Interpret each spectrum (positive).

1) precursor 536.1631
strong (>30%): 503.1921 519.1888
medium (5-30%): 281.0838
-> Likely siloxane background ion. A better scan would help confirm this. Estimated probability 0.93. Retention time: 0.0 min.

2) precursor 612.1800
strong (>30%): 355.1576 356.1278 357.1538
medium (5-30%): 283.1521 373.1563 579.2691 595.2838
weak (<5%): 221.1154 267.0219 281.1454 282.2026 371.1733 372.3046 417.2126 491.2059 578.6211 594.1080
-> Likely siloxane background ion. A better scan would help confirm this. Estimated probability 0.93. Retention time: 0.1 min.

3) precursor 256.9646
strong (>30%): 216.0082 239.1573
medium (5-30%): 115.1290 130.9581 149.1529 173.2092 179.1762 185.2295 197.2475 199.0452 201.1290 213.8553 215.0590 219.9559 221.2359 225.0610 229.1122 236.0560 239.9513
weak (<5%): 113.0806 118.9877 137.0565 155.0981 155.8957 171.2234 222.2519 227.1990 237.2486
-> Likely inorganic or metal-containing ion. A better scan would help confirm this. Estimated probability 0.78. Retention time: 0.2 min.

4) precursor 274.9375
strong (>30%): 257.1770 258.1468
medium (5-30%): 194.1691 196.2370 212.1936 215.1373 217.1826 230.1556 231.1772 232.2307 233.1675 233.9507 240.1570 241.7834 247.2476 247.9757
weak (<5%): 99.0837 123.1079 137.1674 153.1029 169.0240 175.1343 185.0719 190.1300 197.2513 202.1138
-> Likely inorganic or metal-containing ion. A better scan would help confirm this. Estimated probability 0.78. Retention time: 0.2 min.

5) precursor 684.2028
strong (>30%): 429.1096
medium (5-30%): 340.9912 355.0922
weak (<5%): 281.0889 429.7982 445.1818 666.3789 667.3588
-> Likely siloxane background ion. A better scan would help confirm this. Estimated probability 0.93. Retention time: 0.3 min.

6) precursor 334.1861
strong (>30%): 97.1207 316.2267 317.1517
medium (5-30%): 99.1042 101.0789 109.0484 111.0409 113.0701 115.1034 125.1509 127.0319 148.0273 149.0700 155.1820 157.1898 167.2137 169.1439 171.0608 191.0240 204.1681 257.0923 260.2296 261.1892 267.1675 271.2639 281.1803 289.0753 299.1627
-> By mass alone: 169.1439 C8H17N4+, 113.0701 C5H9N2O+. No confident formula. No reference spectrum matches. Retention time: 0.3 min.

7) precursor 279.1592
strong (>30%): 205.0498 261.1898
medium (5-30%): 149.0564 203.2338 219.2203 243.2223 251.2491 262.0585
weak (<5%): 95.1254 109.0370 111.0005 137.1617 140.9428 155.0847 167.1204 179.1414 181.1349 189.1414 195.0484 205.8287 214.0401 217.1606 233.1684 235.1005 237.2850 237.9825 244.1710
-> Ion formula C16H23O4+; adduct and structure open. A better scan would help confirm this. Some main peaks are unassigned, so the spectrum may be mixed. Retention time: 0.4 min.

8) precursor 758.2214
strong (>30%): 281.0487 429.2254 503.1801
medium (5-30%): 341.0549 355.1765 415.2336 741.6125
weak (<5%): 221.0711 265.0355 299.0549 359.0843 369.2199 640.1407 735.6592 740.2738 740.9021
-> Likely siloxane background ion. A better scan would help confirm this. Estimated probability 0.93. Retention time: 0.4 min.

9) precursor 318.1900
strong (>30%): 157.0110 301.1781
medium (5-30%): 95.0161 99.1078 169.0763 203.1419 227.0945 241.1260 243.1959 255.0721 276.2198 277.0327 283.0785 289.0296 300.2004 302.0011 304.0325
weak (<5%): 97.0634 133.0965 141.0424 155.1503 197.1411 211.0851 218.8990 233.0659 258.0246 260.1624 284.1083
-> Ion formula C15H28NO6+; adduct and structure open. A better scan would help confirm this. Some main peaks are unassigned, so the spectrum may be mixed. Retention time: 0.5 min.

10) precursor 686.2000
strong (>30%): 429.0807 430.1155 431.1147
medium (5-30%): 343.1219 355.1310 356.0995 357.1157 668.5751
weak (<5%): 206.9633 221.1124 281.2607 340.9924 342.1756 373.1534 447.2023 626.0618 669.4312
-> Likely siloxane background ion. A better scan would help confirm this. Estimated probability 0.93. Retention time: 0.6 min.

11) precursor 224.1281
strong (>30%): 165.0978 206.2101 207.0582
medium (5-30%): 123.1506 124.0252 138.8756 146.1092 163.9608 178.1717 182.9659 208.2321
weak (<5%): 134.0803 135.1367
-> Ion formula probably C12H18NO3+. A better scan would help confirm this. Some main peaks are unassigned, so the spectrum may be mixed. Retention time: 0.7 min.

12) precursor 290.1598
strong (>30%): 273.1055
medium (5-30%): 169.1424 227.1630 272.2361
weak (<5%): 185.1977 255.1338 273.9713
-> Ion formula C13H24NO6+; adduct and structure open. A better scan would help confirm this. Some main peaks are unassigned, so the spectrum may be mixed. Retention time: 0.7 min.

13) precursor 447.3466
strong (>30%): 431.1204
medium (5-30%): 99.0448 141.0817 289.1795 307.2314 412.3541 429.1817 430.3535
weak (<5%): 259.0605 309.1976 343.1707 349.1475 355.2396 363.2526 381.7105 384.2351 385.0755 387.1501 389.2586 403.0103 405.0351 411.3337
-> Ion formula probably C28H47O4+. Some main peaks are unassigned, so the spectrum may be mixed. Retention time: 1.0 min.

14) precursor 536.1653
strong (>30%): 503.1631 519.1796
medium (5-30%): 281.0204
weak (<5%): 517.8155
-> Likely siloxane background ion. A better scan would help confirm this. Estimated probability 0.93. Retention time: 1.1 min.

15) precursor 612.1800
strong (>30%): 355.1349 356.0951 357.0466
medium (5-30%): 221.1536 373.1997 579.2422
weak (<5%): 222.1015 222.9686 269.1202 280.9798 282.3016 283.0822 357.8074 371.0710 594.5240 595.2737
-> Likely siloxane background ion. A better scan would help confirm this. Estimated probability 0.93. Retention time: 1.1 min.

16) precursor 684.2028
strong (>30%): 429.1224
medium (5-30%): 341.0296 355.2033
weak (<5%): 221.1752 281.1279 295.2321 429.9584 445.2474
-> Likely siloxane background ion. A better scan would help confirm this. Estimated probability 0.93. Retention time: 1.2 min.

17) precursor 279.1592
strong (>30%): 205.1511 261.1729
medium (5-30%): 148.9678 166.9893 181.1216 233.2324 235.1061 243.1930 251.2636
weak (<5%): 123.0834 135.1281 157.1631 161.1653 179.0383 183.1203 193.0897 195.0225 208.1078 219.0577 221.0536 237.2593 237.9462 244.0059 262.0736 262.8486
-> Ion formula C16H23O4+; adduct and structure open. A better scan would help confirm this. Some main peaks are unassigned, so the spectrum may be mixed. Retention time: 1.4 min.

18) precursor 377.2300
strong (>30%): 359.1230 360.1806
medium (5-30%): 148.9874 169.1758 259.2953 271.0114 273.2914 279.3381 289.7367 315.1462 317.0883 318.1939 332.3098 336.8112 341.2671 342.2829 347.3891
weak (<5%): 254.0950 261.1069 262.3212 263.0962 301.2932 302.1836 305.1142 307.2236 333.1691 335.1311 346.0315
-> Ion formula probably C20H34NaO5+. A better scan would help confirm this. Some main peaks are unassigned, so the spectrum may be mixed. Retention time: 1.5 min.

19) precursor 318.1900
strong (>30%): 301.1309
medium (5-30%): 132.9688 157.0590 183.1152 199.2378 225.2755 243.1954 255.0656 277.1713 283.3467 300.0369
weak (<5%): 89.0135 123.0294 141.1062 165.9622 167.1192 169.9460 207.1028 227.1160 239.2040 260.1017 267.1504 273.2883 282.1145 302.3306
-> Ion formula C15H28NO6+; adduct and structure open. A better scan would help confirm this. Some main peaks are unassigned, so the spectrum may be mixed. Retention time: 1.6 min.

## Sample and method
Sample origin: Homo sapiens
Acquired on: LTQ Orbitrap Velos
Preparation in this study: MPLEx chloroform/methanol extraction of cells; lipid (organic) phase dried and analysed by reversed-phase LC-MS/MS on LTQ Orbitrap Velos, positive mode, HSS T3 column.
Time: 12 h
Treatment: icMERS-CoV infection
Material: primary human airway epithelial cells
Extract: MPLEx chloroform/methanol, lipid phase
Method: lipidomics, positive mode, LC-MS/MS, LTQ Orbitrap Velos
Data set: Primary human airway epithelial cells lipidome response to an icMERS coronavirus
